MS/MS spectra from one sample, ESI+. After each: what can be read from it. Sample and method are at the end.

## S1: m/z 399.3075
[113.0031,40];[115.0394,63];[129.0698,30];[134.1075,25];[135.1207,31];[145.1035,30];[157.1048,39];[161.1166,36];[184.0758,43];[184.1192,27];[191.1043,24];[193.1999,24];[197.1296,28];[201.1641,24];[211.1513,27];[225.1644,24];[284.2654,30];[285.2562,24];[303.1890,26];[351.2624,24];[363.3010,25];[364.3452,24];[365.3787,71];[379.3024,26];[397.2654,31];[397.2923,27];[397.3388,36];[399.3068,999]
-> Neutral losses: HF to 379.3024. Formula: undetermined. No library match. Observed at 413 s.

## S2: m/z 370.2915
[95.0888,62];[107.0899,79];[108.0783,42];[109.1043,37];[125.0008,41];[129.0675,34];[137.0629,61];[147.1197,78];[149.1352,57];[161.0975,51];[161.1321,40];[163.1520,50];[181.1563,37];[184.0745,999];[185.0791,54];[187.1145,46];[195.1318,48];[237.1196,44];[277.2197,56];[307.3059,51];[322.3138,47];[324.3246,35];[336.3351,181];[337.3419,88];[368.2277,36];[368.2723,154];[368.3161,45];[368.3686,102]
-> Formula candidates: C21H40NO4+ 0.12. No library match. Observed at 418 s.

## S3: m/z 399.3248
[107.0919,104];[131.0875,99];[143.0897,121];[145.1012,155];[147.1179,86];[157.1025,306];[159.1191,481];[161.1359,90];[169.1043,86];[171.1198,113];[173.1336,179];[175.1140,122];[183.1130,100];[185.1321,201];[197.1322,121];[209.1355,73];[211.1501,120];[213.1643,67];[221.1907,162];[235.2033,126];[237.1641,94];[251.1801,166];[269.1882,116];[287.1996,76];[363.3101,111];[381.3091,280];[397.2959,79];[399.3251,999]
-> Best ion formula, uncertain: C27H43O2+. Observed at 435 s.

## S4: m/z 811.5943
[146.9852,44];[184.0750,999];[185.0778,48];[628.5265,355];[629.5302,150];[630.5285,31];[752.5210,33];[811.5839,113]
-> Formula: undetermined. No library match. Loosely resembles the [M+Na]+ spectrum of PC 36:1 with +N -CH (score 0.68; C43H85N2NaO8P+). Observed at 450 s.

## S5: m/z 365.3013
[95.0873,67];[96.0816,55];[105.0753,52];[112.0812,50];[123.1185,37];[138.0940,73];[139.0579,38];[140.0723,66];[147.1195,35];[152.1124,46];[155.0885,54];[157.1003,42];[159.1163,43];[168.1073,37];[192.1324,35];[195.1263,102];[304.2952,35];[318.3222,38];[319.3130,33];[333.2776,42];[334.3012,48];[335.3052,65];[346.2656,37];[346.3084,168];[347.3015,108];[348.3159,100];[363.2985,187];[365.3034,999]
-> Neutral losses: CH4O to 333.2776. Small ions: 140.0723 C7H10NO2+, 123.1185 C9H15+, 96.0816 C6H10N+, 95.0873 C7H11+. Formula: undetermined. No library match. Observed at 451 s.

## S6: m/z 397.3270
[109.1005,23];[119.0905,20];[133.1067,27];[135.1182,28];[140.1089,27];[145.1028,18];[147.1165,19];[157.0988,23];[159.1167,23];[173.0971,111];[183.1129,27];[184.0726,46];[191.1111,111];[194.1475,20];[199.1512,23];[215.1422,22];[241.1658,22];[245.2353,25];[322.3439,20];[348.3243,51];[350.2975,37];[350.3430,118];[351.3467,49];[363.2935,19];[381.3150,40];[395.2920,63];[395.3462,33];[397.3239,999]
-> Small ions: 140.1089 C8H14NO+, 135.1182 C10H15+. Formula: undetermined. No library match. Observed at 459 s.

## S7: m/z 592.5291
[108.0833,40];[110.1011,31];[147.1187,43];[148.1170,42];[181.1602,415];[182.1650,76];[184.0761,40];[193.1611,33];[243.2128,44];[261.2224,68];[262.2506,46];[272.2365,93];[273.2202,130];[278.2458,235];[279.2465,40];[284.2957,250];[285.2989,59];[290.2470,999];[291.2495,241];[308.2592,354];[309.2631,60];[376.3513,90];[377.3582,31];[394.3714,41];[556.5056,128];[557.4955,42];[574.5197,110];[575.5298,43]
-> A weak lead: Cer 37:3;O3, C37H69NO4, [M+H]+. (p = 0.79). Observed at 474 s.
Peak formulas, by exact mass: 574.5197 C37H68NO3+ loss of H2O; 557.4955 C37H65O3+ loss of H2O + NH3; 556.5056 C37H66NO2+ loss of 2 H2O; 394.3714 C25H48NO2+; 308.2592 C19H34NO2+; 290.2470 C19H32NO+; 284.2957 C18H38NO+; 278.2458 C18H32NO+; 273.2202 C19H29O+; 272.2365 C19H30N+; 262.2506 C18H32N+; 261.2224 C18H29O+; 243.2128 C18H27+; 181.1602 C12H21O+; 147.1187 C11H15+

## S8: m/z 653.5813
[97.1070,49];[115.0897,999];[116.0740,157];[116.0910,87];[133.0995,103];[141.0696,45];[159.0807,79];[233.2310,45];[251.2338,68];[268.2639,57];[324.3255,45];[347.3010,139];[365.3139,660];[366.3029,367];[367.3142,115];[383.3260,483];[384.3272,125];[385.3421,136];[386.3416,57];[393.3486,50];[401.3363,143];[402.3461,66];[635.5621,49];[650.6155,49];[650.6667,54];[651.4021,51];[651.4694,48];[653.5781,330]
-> The ion is C39H77N2O5+. (p = 0.99). Observed at 487 s.
Peak formulas, by exact mass: 653.5781 C39H77N2O5+ (precursor); 401.3363 C22H45N2O4+; 393.3486 C24H45N2O2+; 385.3421 C22H45N2O3+; 383.3260 C22H43N2O3+; 366.3029 C22H40NO3+; 365.3139 C22H41N2O2+; 324.3255 C21H42NO+; 268.2639 C17H34NO+; 159.0807 C11H11O+; 141.0696 C11H9+

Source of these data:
Source given for the study: animalia
Instrument: maXis
Preparation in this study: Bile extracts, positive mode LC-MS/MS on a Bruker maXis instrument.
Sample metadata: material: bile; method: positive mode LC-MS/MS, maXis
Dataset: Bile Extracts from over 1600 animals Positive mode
